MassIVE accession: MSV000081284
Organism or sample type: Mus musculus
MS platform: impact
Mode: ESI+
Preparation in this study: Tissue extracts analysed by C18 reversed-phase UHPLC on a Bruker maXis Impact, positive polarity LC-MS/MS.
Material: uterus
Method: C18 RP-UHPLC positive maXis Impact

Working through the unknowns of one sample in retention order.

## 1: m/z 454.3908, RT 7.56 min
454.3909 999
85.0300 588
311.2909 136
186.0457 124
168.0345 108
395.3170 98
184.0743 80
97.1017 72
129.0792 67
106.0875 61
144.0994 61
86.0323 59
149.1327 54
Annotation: Composition C27H52NO4+; not identified further.

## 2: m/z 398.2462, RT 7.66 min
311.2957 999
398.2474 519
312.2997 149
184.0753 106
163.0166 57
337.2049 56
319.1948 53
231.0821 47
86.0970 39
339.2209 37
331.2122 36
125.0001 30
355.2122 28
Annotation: Composition C26H33NNaO+; not identified further. This ion alone may not settle the call. Much of the strong signal is not assigned to this ion.

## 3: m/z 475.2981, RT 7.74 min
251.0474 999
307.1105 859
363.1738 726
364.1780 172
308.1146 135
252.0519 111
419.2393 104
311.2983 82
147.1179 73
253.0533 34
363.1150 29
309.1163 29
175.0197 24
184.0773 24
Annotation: Ion C28H44O4P+, likely [M+H]+ of C28H43O4P; structure open. Class: Organic phosphoric acids and derivatives. (p = 0.90).
Fragment ions: 363.1738 = C20H28O4P+ loss of C8H16 | 307.1105 = C16H20O4P+ loss of C12H24 | 251.0474 = C12H12O4P+ | 147.1179 = C11H15+
Ranked candidates for C28H43O4P [M+H]+: bis(2,4-ditert-butylphenyl) hydrogen phosphate, CC(C)(C)c1ccc(OP(=O)(O)Oc2ccc(C(C)(C)C)cc2C(C)(C)C)c(C(C)(C)C)c1, p=30% | bis(2,6-ditert-butylphenyl) hydrogen phosphate, CC(C)(C)c1cccc(C(C)(C)C)c1OP(=O)(O)Oc1c(C(C)(C)C)cccc1C(C)(C)C, p=7% | CC(C)(C)CC(C)(C)c1ccc(OP(=O)(O)Oc2ccc(C(C)(C)CC(C)(C)C)cc2)cc1, p=4% | bis(3,5-ditert-butylphenyl) hydrogen phosphate, CC(C)(C)c1cc(OP(=O)(O)Oc2cc(C(C)(C)C)cc(C(C)(C)C)c2)cc(C(C)(C)C)c1, p=3% | none of these, p=56%

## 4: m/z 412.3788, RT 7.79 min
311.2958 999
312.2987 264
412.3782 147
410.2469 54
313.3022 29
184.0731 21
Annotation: Ion formula probably C25H50NO3+. (p = 0.74).
Fragment ions: 412.3782 = precursor | 311.2958 = C20H39O2+ loss of C5H11NO
Ranked candidates for C25H50NO3 [M]+: 2-(4-methylmorpholin-4-ium-4-yl)ethyl octadecanoate, CCCCCCCCCCCCCCCCCC(=O)OCC[N+]1(C)CCOCC1, p=24% | none of these, p=76%

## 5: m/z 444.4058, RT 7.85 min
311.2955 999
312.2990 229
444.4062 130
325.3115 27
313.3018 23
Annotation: Ion formula probably C26H54NO4+. (p = 0.68).
Fragment ions: 444.4062 = precursor | 311.2955 = C20H39O2+ loss of C6H15NO2
Ranked candidates for C26H54NO4 [M]+: CCCCCCCCCCCCCCCCCC(=O)OCC[N+](C)(C)CCOCCO (in silico), p=11% | none of these, p=89%

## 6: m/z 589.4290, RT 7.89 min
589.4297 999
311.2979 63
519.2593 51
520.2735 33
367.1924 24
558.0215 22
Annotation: Ion formula probably C32H61O9+. A better scan would help confirm this.

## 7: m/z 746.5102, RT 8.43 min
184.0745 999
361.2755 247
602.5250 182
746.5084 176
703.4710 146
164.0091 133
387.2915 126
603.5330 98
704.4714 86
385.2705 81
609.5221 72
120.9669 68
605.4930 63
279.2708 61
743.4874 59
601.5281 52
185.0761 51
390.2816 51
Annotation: Ion formula probably C41H74NNaO7P+. (p = 0.59).
Fragment ions: 746.5084 = precursor | 703.4710 = C39H69NaO7P+ loss of C2H5N | 609.5221 = C39H70NaO3+ loss of C2H4NO4P | 605.4930 = C39H66NaO3+ loss of C2H8NO4P | 603.5330 = C37H72NaO4+ loss of C4H2NO3P | 390.2816 = C27H36NO+ | 387.2915 = C25H39O3+ | 361.2755 = C23H37O3+ | 279.2708 = C19H35O+ | 164.0091 = C2H8NNaO4P+

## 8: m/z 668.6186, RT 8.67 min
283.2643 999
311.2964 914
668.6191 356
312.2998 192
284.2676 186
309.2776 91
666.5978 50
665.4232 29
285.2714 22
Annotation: Candidate ion formulas, none certain: C41H82NO5+ (50% of fragment height). Assuming C41H82NO5+: peaks explained: 311.2964 C20H39O2+, 283.2643 C18H35O2+. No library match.

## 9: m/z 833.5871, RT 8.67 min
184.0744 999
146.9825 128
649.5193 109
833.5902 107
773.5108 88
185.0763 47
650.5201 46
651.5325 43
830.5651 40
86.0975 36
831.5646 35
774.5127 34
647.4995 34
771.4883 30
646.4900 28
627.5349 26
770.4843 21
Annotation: Likely the lipid PC 40:7 (C48H82NO8P, [M+H]+). The selected precursor is its M+1 isotope peak. (p = 0.78)

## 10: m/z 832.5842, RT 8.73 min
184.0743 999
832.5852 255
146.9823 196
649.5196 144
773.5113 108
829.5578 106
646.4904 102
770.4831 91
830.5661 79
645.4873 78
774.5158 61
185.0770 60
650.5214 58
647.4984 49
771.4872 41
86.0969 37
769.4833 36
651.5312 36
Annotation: Ion formula probably C46H84NNaO8P+. Class: Glycerophospholipids. (p = 0.61).
Fragment ions: 832.5852 = precursor | 773.5113 = C43H75NaO8P+ loss of C3H9N | 146.9823 = C2H5NaO4P+

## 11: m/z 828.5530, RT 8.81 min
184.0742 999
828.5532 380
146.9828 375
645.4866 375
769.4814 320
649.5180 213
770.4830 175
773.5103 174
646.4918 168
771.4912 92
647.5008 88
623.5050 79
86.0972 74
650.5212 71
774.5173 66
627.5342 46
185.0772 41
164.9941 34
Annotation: Ion formula probably C46H80NNaO8P+. (p = 0.89).
Fragment ions: 828.5532 = precursor | 773.5103 = C43H75NaO8P+ loss of C3H5N | 769.4814 = C43H71NaO8P+ loss of C3H9N | 146.9828 = C2H5NaO4P+ | 86.0972 = C5H12N+

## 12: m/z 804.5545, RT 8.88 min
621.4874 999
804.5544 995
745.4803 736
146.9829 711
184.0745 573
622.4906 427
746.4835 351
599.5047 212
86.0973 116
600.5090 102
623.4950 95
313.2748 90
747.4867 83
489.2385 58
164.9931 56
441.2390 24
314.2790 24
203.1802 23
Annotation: Tentatively the lipid PC 36:4 (C44H80NO8P, [M+Na]+). (p = 0.61).
Fragment ions: 804.5544 = precursor | 745.4803 = C41H71NaO8P+ loss of C3H9N | 489.2385 = C25H39NaO6P+ | 313.2748 = C19H37O3+ | 164.9931 = C2H7NaO5P+ | 146.9829 = C2H5NaO4P+ | 86.0973 = C5H12N+

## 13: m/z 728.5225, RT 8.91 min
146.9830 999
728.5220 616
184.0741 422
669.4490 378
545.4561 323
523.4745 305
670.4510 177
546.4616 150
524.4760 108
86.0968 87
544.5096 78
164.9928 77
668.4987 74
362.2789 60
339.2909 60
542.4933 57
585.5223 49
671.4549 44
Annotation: Ion C38H76NNaO8P+, likely [M+Na]+ of C38H76NO8P; structure open. Class: Glycerophospholipids. (p = 0.71).
Fragment ions: 728.5220 = precursor | 669.4490 = C35H67NaO8P+ loss of C3H9N | 668.4987 = C36H72NNaO6P+ loss of C2H4O2 | 585.5223 = C37H70NaO3+ loss of CH6NO5P | 339.2909 = C21H39O3+ | 164.9928 = C2H7NaO5P+ | 146.9830 = C2H5NaO4P+ | 86.0968 = C5H12N+

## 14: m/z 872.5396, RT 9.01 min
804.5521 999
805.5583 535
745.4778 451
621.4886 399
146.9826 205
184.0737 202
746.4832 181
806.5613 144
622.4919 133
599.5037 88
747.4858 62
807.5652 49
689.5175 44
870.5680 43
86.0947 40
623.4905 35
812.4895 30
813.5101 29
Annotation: Ion formula probably C47H80NNaO10P+. This ion alone may not settle the call. (p = 0.57).
Fragment ions: 146.9826 = C2H5NaO4P+

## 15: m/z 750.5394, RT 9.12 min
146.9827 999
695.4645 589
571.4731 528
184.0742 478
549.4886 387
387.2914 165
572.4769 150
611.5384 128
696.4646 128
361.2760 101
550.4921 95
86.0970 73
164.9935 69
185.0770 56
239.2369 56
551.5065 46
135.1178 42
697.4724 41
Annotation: Ion formula probably C43H77NO7P+. A better scan would help confirm this.

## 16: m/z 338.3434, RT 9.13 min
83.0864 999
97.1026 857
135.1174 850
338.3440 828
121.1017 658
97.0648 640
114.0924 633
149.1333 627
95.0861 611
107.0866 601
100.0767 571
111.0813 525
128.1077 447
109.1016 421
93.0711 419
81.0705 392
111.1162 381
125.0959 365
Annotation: Ion C22H44NO+, likely [M+H]+ of C22H43NO; structure open. (p = 0.96).
Fragment ions: 338.3440 = precursor | 149.1333 = C11H17+ loss of C11H27NO | 135.1174 = C10H15+ | 128.1077 = C7H14NO+ | 125.0959 = C8H13O+ | 121.1017 = C9H13+ | 114.0924 = C6H12NO+ | 111.0813 = C7H11O+ | 109.1016 = C8H13+ | 107.0866 = C8H11+ | 100.0767 = C5H10NO+ | 97.1026 = C7H13+ | 97.0648 = C6H9O+ | 95.0861 = C7H11+ | 93.0711 = C7H9+ | 83.0864 = C6H11+ | 81.0705 = C6H9+

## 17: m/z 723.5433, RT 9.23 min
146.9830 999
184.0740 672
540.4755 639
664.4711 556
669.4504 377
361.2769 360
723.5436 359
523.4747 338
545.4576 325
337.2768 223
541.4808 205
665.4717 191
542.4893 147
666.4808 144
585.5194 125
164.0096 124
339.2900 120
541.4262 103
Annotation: Ion C39H77N2NaO6P+, likely [M+Na]+ of C39H77N2O6P; structure open. Class: Sphingolipids. A better scan would help confirm this. (p = 0.87).
Fragment ions: 723.5436 = precursor | 664.4711 = C36H68NNaO6P+ loss of C3H9N | 540.4755 = C34H63NNaO2+ loss of C5H14NO4P | 164.0096 = C2H8NNaO4P+ | 146.9830 = C2H5NaO4P+

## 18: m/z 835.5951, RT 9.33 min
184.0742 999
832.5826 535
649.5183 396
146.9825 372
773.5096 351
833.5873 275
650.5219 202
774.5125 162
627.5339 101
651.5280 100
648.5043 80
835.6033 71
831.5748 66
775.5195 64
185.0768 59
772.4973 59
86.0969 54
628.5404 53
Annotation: Ion formula probably C47H84N2O8P+. This ion alone may not settle the call.

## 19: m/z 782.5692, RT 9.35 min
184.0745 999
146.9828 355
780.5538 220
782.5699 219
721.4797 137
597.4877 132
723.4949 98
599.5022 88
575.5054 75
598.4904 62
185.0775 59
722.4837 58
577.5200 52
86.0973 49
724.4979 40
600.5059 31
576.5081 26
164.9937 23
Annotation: Ion formula probably C42H82NNaO8P+. Class: Glycerophospholipids. (p = 0.86).
Fragment ions: 782.5699 = precursor | 723.4949 = C39H73NaO8P+ loss of C3H9N | 599.5022 = C37H68NaO4+ loss of C5H14NO4P | 146.9828 = C2H5NaO4P+ | 86.0973 = C5H12N+

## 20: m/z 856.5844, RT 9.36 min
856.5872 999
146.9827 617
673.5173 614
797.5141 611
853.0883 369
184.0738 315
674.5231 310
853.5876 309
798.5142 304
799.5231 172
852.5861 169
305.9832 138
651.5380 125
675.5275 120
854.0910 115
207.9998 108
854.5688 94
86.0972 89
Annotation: Tentatively the lipid PC 40:6 (C48H84NO8P, [M+Na]+). (p = 0.53).
Fragment ions: 856.5872 = precursor | 797.5141 = C45H75NaO8P+ loss of C3H9N | 207.9998 = C3H8NNaO6P+ | 146.9827 = C2H5NaO4P+ | 86.0972 = C5H12N+

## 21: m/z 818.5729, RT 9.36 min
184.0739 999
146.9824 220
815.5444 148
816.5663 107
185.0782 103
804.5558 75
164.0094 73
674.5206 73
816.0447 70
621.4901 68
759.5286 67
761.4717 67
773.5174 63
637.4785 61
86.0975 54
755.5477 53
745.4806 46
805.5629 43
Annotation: Ion C47H81NO8P+, likely [M+H]+ of C47H80NO8P; structure open. Class: Glycerophospholipids. A better scan would help confirm this. (p = 0.81).
Fragment ions: 804.5558 = C46H79NO8P+ loss of CH2 | 773.5174 = C45H74O8P+ loss of C2H7N | 745.4806 = C43H70O8P+ loss of C4H11N | 637.4785 = C41H66O3P+ loss of C6H15NO5 | 184.0739 = C5H15NO4P+ | 86.0975 = C5H12N+

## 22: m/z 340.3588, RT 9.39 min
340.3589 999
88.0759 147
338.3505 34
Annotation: Ion C22H46NO+, likely [M+H]+ of C22H45NO; structure open. A better scan would help confirm this. (p = 0.86).
Fragment ions: 340.3589 = precursor | 88.0759 = C4H10NO+
Ranked candidates for C22H45NO [M+H]+: 4-octadecylmorpholine, CCCCCCCCCCCCCCCCCCN1CCOCC1, p=13% | N-octadecylbutanamide, CCCCCCCCCCCCCCCCCCNC(=O)CCC, p=3% | none of these, p=84%

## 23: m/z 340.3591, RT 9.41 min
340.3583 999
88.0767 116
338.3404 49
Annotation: Ion C22H46NO+, likely [M+H]+ of C22H45NO; structure open. (p = 0.93).
Fragment ions: 340.3583 = precursor | 88.0767 = C4H10NO+
Ranked candidates for C22H45NO [M+H]+: 4-octadecylmorpholine, CCCCCCCCCCCCCCCCCCN1CCOCC1, p=15% | N-octadecylbutanamide, CCCCCCCCCCCCCCCCCCNC(=O)CCC, p=4% | none of these, p=81%

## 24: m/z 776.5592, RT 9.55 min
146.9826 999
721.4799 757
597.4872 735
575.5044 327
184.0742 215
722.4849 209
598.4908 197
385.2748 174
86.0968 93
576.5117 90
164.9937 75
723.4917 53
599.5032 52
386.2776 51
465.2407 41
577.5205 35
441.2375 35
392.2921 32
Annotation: Ion formula probably C45H79NO7P+. Much of the strong signal is not assigned to this ion.

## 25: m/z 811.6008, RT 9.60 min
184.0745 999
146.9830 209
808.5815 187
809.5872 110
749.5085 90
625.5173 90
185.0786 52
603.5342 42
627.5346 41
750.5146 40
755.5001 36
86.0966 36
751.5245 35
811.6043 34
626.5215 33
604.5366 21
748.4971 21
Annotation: Tentatively the lipid PC 38:4 (C46H84NO8P, [M+H]+). The selected precursor is its M+1 isotope peak. (p = 0.62)
